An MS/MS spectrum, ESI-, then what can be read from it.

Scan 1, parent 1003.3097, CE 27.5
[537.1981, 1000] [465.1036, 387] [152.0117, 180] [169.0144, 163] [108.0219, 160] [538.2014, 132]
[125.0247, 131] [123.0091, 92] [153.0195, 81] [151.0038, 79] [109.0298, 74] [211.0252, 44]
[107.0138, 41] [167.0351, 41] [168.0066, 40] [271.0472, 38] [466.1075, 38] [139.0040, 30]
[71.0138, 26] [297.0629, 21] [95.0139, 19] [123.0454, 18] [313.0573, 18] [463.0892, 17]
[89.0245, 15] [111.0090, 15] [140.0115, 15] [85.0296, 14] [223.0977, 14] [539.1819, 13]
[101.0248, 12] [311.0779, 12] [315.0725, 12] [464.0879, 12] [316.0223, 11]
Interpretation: Tentative composition C47H55O24-. Some main peaks are unassigned, so the spectrum may be mixed.

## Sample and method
Study organism: Callistemon rigidus
Instrument: Q Exactive
Dataset: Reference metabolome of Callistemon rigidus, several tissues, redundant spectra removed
